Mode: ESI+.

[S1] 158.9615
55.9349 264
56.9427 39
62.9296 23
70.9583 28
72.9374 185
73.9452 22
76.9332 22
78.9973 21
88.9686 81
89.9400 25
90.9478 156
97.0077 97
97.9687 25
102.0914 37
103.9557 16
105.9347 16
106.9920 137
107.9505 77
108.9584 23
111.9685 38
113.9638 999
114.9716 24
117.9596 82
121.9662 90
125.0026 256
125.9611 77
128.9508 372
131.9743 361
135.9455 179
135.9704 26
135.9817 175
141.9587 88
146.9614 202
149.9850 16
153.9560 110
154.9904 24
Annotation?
Likely inorganic or metal-containing ion. (p = 0.80). tR 4.2 min.

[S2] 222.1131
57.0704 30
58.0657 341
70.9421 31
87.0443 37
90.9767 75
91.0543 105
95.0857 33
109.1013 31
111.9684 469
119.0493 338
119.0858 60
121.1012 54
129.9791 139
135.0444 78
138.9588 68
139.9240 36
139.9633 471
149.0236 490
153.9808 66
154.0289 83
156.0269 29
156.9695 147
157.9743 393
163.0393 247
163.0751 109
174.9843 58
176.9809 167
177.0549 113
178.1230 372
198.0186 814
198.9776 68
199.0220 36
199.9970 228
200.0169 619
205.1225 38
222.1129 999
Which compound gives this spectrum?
Ion formula probably C12H16NO3+. Some main peaks are unassigned, so the spectrum may be mixed. tR 4.2 min.

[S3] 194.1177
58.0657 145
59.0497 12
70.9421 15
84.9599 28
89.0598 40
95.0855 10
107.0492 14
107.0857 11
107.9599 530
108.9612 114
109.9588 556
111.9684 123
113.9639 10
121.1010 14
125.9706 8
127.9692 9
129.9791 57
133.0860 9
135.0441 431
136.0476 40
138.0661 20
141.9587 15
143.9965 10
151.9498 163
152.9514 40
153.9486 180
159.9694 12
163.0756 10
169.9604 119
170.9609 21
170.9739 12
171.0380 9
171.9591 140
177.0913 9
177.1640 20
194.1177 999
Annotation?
The ion is C11H16NO2+. A better scan would help confirm this. Some main peaks are unassigned, so the spectrum may be mixed. tR 4.2 min.

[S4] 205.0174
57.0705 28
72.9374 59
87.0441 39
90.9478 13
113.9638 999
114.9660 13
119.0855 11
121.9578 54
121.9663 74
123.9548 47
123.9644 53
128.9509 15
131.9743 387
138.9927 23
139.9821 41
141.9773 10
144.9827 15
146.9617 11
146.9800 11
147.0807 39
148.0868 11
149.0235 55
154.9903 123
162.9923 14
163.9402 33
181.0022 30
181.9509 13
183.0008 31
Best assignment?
Likely inorganic or metal-containing ion. (p = 0.80). tR 4.2 min.

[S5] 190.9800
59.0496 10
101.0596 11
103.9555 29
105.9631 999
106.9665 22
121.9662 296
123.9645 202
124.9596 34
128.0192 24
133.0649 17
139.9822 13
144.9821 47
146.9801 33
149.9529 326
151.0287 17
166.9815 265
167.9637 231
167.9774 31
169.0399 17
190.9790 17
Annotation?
Likely inorganic or metal-containing ion. (p = 0.80). tR 4.2 min.

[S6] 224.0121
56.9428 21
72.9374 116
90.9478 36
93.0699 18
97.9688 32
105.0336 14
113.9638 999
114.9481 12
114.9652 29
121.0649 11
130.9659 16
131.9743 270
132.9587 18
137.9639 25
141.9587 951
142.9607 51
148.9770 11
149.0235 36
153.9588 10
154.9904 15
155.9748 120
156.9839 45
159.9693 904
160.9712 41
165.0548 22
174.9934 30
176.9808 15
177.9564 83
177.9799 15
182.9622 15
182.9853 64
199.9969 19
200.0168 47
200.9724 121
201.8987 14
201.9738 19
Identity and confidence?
Likely inorganic or metal-containing ion. (p = 0.80). tR 4.2 min.

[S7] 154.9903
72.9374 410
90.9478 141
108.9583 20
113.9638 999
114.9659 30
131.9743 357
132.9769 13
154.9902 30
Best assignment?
Likely inorganic or metal-containing ion. (p = 0.80). tR 4.2 min.

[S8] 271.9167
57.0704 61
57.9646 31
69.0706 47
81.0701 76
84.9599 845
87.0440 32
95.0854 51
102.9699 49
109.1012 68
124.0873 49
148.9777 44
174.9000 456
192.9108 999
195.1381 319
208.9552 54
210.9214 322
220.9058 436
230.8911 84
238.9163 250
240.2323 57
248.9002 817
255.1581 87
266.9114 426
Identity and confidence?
Likely inorganic or metal-containing ion. (p = 0.80). tR 4.3 min.

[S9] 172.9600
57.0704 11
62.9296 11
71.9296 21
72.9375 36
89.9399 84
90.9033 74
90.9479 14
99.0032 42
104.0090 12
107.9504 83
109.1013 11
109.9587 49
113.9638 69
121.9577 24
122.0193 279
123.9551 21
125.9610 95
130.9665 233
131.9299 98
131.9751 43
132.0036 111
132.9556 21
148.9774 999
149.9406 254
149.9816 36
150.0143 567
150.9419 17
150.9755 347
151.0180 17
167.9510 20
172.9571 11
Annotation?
Likely inorganic or metal-containing ion. (p = 0.80). tR 4.3 min.

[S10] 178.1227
55.9350 11
58.0656 176 C3H8N+ (C8H8O lost)
59.0496 41 C3H7O+ (C8H9N lost)
59.0734 20
73.0287 9
88.9687 9
91.0543 91 C7H7+ (C4H9NO lost)
92.0575 8
93.0698 7
95.0856 9
105.0336 11
107.0855 8
113.9636 9
119.0492 412 C8H7O+ (C3H9N lost)
120.0526 32
121.1011 6
125.9613 9
128.9508 43
131.9744 17
135.9454 20
146.9613 26
149.0235 41
153.9561 13
155.9749 24
161.0961 6
178.1227 999 precursor
Best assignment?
[M]+ of C11H16NO; best candidate, uncertain: trimethyl(phenacyl)azanium, C[N+](C)(C)CC(=O)c1ccccc1. (p = 0.63). tR 4.3 min.
Ranked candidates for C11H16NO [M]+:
- 63% trimethyl(phenacyl)azanium, C[N+](C)(C)CC(=O)c1ccccc1
- 37% none of these

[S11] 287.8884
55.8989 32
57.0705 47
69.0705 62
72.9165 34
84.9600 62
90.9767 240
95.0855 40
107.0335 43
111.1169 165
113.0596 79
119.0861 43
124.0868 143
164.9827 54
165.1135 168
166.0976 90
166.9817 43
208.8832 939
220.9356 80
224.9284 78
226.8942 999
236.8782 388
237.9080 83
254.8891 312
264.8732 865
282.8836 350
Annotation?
Likely inorganic or metal-containing ion. (p = 0.80). tR 4.3 min.

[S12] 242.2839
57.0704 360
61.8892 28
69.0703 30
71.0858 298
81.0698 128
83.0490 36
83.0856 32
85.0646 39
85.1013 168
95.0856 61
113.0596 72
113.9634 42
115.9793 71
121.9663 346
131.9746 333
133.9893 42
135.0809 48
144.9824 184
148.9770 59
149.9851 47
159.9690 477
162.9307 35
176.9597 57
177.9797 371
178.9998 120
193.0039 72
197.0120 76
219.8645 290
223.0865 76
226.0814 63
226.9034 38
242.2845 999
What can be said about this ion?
Ion formula probably C16H36N+. Some main peaks are unassigned, so the spectrum may be mixed. tR 4.3 min.

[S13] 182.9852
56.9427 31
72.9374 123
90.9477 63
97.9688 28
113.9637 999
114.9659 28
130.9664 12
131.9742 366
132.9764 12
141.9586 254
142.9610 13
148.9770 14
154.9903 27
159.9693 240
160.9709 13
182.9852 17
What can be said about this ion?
Likely inorganic or metal-containing ion. (p = 0.80). tR 4.4 min.

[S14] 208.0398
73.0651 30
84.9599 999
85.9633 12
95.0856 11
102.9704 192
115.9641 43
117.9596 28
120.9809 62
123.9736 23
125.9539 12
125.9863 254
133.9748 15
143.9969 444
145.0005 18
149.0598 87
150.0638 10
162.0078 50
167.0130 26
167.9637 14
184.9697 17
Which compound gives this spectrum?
Probably not a sample metabolite as such: calcium adduct ion, CaC7H10N3O2+. (p = 0.80). tR 4.4 min.

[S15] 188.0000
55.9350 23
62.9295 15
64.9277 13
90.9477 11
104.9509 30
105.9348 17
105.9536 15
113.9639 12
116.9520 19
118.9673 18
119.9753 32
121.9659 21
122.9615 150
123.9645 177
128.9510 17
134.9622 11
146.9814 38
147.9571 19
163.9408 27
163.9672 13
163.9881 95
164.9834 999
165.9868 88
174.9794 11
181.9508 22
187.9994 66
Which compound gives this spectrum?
Likely inorganic or metal-containing ion. (p = 0.80). tR 4.4 min.

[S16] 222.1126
57.0705 56 C4H9+ (C8H7NO3 lost)
58.0657 380 C3H8N+ (C9H8O3 lost)
60.0812 42 C3H10N+ (C9H6O3 lost)
70.9421 25
87.0443 47 C4H7O2+ (C8H9NO lost)
90.9766 58
91.0542 99 C7H7+ (C5H9NO3 lost)
93.0701 25
107.0854 31
111.9685 304
113.9637 73
119.0493 385 C8H7O+ (C4H9NO2 lost)
129.9790 90
135.0443 89 C8H7O2+ (C4H9NO lost)
138.9587 54
139.9634 348
149.0236 979 C8H5O3+ (C4H11N lost)
153.9807 66
154.0285 57
156.9697 172
157.9740 284
163.0392 238 C9H7O3+ (C3H9N lost)
163.0759 93 C10H11O2+ (C2H5NO lost)
174.9845 58
176.9810 121
177.0548 265 C10H9O3+ (C2H7N lost)
178.1228 415 C11H16NO+ (CO2 lost)
179.1269 46
193.1590 24
198.0187 545
198.9785 52
199.0217 56
199.9968 144
200.0170 408
205.0856 29
222.1129 999 precursor
What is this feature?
Ion formula probably C12H16NO3+. (p = 0.56). tR 4.4 min.

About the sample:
Instrument: Q Exactive
Run type: blank
Study: ONR RatStudy
MassIVE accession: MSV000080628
